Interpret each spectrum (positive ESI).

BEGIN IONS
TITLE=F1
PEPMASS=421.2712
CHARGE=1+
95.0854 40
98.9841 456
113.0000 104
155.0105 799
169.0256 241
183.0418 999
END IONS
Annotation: Tentative composition C21H42O6P+. (p = 0.58). Retention time: 8.0 min.
Assigned peaks: 95.0854 = C7H11+ | 98.9841 = H4O4P+ | 113.0000 = CH6O4P+ | 155.0105 = C3H8O5P+ | 169.0256 = C4H10O5P+ | 183.0418 = C5H12O5P+

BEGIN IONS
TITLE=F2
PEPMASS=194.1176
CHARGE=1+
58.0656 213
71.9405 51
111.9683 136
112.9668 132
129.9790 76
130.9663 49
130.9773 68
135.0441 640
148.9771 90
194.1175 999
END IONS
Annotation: C11H16NO2+; most likely C11H16NO2 as [M]+. No structure assigned. (p = 0.75). Retention time: 8.0 min.
Assigned peaks: 58.0656 = C3H8N+ (C8H8O2 lost) | 135.0441 = C8H7O2+ (C3H9N lost) | 194.1175 = C11H16NO2+ (precursor)
Ranked candidates for C11H16NO2 [M]+: (4-carboxyphenyl)methyl-trimethylazanium, C[N+](C)(C)Cc1ccc(C(=O)O)cc1: 52% | other: 48%

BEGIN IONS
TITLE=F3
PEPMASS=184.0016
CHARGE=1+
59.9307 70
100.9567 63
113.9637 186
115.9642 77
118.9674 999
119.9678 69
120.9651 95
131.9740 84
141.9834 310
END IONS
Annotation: Likely inorganic or metal-containing ion. (p = 0.80). Retention time: 8.0 min.

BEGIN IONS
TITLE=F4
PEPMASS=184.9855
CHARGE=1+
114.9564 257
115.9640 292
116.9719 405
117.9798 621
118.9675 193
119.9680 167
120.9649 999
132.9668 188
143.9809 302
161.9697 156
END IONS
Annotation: Likely inorganic or metal-containing ion. (p = 0.80). Retention time: 8.1 min.

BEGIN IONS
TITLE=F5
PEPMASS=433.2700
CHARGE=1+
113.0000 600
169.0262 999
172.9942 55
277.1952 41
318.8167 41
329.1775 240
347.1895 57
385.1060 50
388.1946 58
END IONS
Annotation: Tentative composition C20H43NaO6P+. Another ion of the same compound would help confirm this. (p = 0.60). Retention time: 8.2 min.

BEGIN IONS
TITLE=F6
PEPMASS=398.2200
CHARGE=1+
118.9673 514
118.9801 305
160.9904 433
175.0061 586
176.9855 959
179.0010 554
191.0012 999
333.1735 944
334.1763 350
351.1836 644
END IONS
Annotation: Formula candidates: C17H36NO7S+, score 0.19. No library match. Retention time: 8.2 min.

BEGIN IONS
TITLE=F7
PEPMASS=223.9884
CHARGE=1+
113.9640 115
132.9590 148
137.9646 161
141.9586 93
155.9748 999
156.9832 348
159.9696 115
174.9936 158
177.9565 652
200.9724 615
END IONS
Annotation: Likely inorganic or metal-containing ion. (p = 0.80). Retention time: 8.2 min.

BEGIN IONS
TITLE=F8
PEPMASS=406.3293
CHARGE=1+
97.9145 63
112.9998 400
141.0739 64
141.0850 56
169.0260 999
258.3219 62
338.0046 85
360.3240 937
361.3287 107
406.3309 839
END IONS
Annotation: Tentative composition C23H45NNaO3+. This scan alone may not settle the call. (p = 0.73). Retention time: 8.2 min.
Assigned peaks: 360.3240 = C22H43NNaO+ (CH2O2 lost) | 406.3309 = C23H45NNaO3+ (precursor)

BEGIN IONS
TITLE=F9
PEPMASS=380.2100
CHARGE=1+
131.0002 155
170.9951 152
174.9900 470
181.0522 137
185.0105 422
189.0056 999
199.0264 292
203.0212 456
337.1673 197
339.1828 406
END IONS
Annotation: Likely metal adduct ion. (p = 0.87). Retention time: 8.3 min.

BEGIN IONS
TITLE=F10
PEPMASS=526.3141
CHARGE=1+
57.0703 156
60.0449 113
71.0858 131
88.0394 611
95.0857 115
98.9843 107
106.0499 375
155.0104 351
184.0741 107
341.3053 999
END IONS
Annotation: A weak lead: LPS 18:0, C24H48NO9P, [M+H]+. (p = 0.68). Retention time: 8.3 min.
Assigned peaks: 57.0703 = C4H9+ | 60.0449 = C2H6NO+ | 71.0858 = C5H11+ | 88.0394 = C3H6NO2+ | 95.0857 = C7H11+ | 98.9843 = H4O4P+ | 106.0499 = C3H8NO3+ | 155.0104 = C3H8O5P+ | 184.0741 = C5H15NO4P+ | 341.3053 = C21H41O3+ (C3H8NO6P lost)

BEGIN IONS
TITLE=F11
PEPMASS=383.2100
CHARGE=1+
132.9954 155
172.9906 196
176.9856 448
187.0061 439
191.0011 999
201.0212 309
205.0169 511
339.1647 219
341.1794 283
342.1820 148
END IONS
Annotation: Formula candidates: C17H35O7S+, score 0.41. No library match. Retention time: 8.3 min.

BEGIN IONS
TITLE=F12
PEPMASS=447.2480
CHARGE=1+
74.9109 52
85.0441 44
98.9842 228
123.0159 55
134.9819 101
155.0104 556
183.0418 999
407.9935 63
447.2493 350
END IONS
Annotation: [M+Na]+ of C20H41O7P; a weak lead is CCCCCCCCCCCCCCCC(=O)OCC(O)COP(=O)(O)OC or something close to it. Class: Glycerophospholipids. This scan alone may not settle the call. (p = 0.55). Retention time: 8.3 min.
Assigned peaks: 134.9819 = CH5NaO4P+ | 447.2493 = C20H41NaO7P+ (precursor)
Ranked candidates for C20H41O7P [M+Na]+: CCCCCCCCCCCCCCCC(=O)OCC(O)COP(=O)(O)OC: 55% | other: 45%

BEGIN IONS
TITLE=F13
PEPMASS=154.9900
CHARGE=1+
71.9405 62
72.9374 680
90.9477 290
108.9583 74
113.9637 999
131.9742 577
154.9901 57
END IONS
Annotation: Likely inorganic or metal-containing ion. (p = 0.80). Retention time: 8.3 min.

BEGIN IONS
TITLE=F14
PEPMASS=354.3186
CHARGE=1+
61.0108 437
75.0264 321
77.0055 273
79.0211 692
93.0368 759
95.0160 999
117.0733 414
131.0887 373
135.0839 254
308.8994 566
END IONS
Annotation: No formula scored well. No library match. Retention time: 8.3 min.

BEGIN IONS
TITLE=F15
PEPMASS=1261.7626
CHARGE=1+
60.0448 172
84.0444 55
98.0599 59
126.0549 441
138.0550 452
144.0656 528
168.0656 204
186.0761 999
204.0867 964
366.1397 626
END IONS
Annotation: Tentative composition C60H113N2O25+. Another ion of the same compound would help confirm this. (p = 0.57). Retention time: 8.3 min.
Assigned peaks: 60.0448 = C2H6NO+ | 84.0444 = C4H6NO+ | 98.0599 = C5H8NO+ | 126.0549 = C6H8NO2+ | 138.0550 = C7H8NO2+ | 144.0656 = C6H10NO3+ | 168.0656 = C8H10NO3+ | 186.0761 = C8H12NO4+ | 204.0867 = C8H14NO5+ | 366.1397 = C14H24NO10+

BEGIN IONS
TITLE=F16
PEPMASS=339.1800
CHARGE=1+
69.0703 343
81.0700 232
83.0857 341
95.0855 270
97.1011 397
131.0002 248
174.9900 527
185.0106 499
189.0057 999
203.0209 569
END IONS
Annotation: Tentative composition C18H27O6+. This spectrum alone may not be enough to confirm it. Some main peaks are unassigned, so the spectrum may be mixed. Retention time: 8.3 min.

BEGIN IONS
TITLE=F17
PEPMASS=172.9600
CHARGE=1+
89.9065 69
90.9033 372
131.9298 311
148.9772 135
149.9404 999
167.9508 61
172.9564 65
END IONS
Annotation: Likely inorganic or metal-containing ion. (p = 0.80). Retention time: 8.4 min.

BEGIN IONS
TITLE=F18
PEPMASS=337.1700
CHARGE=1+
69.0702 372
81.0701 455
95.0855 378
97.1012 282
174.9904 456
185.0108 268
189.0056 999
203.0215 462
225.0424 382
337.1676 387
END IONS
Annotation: Fragments with one fitting formula: 97.1012 C7H13+, 95.0855 C7H11+, 81.0701 C6H9+, 69.0702 C5H9+. No formula scored well. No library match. Retention time: 8.4 min.

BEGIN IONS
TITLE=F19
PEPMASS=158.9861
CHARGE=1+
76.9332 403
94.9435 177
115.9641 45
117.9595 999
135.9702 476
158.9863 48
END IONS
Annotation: Likely inorganic or metal-containing ion. (p = 0.80). Retention time: 8.4 min.

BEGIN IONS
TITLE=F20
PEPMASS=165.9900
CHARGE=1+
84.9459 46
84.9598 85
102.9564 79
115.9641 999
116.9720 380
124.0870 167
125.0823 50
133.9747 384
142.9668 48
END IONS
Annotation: Likely inorganic or metal-containing ion. (p = 0.80). Retention time: 8.4 min.

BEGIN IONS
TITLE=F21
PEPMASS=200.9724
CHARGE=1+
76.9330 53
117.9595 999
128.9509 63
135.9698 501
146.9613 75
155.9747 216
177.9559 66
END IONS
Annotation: Likely inorganic or metal-containing ion. (p = 0.80). Retention time: 8.5 min.

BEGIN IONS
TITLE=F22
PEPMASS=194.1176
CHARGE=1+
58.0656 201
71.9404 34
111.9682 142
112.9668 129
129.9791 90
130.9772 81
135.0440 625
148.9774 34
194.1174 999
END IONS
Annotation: C11H16NO2+; most likely C11H16NO2 as [M]+. No structure assigned. (p = 0.74). Retention time: 8.5 min.
Assigned peaks: 58.0656 = C3H8N+ (C8H8O2 lost) | 135.0440 = C8H7O2+ (C3H9N lost) | 194.1174 = C11H16NO2+ (precursor)
Ranked candidates for C11H16NO2 [M]+: (4-carboxyphenyl)methyl-trimethylazanium, C[N+](C)(C)Cc1ccc(C(=O)O)cc1: 51% | other: 49%

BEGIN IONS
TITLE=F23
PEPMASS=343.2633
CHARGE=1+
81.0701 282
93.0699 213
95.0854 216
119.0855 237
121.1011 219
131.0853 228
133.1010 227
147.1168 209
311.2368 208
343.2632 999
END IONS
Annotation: Likely the lipid FA 22:6 methyl ester (C23H34O2, [M+H]+). (p = 0.74). Retention time: 8.5 min.
Assigned peaks: 81.0701 = C6H9+ | 93.0699 = C7H9+ | 95.0854 = C7H11+ | 119.0855 = C9H11+ | 121.1011 = C9H13+ | 131.0853 = C10H11+ | 133.1010 = C10H13+ | 147.1168 = C11H15+ (C12H20O2 lost) | 311.2368 = C22H31O+ (CH4O lost) | 343.2632 = C23H35O2+ (precursor)

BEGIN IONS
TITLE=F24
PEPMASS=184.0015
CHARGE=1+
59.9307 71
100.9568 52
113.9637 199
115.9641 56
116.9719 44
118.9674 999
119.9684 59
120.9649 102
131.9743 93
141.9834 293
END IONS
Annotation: Likely inorganic or metal-containing ion. (p = 0.80). Retention time: 8.5 min.

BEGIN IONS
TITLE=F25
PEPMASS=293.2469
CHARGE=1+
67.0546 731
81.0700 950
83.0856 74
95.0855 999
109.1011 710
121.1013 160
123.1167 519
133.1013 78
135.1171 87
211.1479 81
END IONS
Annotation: A weak lead: FA 18:3 methyl ester, C19H32O2, [M+H]+. (p = 0.54). Retention time: 8.6 min.
Assigned peaks: 67.0546 = C5H7+ | 81.0700 = C6H9+ | 83.0856 = C6H11+ | 95.0855 = C7H11+ (C12H22O2 lost) | 109.1011 = C8H13+ (C11H20O2 lost) | 121.1013 = C9H13+ (C10H20O2 lost) | 123.1167 = C9H15+ (C10H18O2 lost) | 133.1013 = C10H13+ (C9H20O2 lost) | 135.1171 = C10H15+ (C9H18O2 lost)

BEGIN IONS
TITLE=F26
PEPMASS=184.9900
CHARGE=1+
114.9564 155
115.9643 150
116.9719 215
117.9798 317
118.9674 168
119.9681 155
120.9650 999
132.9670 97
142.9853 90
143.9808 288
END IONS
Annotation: Likely inorganic or metal-containing ion. (p = 0.80). Retention time: 8.6 min.

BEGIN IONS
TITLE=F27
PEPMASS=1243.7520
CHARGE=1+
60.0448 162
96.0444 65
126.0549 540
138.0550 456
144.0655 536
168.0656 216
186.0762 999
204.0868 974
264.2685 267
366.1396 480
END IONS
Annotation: [M+H]+ of C60H110N2O24; a weak lead is iGb4Cer t18:0/16:1, CCCCCCC=CCCCCCCCC(=O)NC(COC1OC(CO)C(OC2OC(CO)C(O)C(OC3OC(CO)C(O)C(OC4OC(CO)C(O)C(O)C4NC(C)=O)C3O)C2O)C(O)C1O)C(O)C(O)CCCCCCCCCCCCCC or something close to it. Class: Sphingolipids. (p = 0.52). Retention time: 8.7 min.
Assigned peaks: 60.0448 = C2H6NO+ | 96.0444 = C5H6NO+ | 126.0549 = C6H8NO2+ | 138.0550 = C7H8NO2+ | 144.0655 = C6H10NO3+ | 168.0656 = C8H10NO3+ | 186.0762 = C8H12NO4+ | 204.0868 = C8H14NO5+ | 264.2685 = C18H34N+ | 366.1396 = C14H24NO10+

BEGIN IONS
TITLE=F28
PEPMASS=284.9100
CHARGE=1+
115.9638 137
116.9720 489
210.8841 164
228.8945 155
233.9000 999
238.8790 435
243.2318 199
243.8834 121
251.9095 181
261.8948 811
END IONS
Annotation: Likely inorganic or metal-containing ion. (p = 0.80). Retention time: 8.7 min.

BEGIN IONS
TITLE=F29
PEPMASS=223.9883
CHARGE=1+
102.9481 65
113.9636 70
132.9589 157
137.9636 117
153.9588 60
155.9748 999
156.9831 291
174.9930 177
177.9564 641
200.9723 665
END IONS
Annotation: Likely inorganic or metal-containing ion. (p = 0.80). Retention time: 8.7 min.

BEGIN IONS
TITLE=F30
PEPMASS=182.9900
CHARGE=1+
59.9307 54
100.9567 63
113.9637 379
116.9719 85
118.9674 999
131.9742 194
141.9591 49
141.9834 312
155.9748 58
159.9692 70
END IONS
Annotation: Likely inorganic or metal-containing ion. (p = 0.80). Retention time: 8.7 min.

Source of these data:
Source: Mus musculus
MS platform: Q Exactive
Study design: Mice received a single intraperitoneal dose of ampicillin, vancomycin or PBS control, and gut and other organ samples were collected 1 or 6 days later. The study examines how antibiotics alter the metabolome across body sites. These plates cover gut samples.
Extract: methanol-water (1:1)
Material: jejunum
Method: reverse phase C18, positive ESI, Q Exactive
Study: ABX 3D Mouse Plates 1-16
Tags: 3DMouse
MassIVE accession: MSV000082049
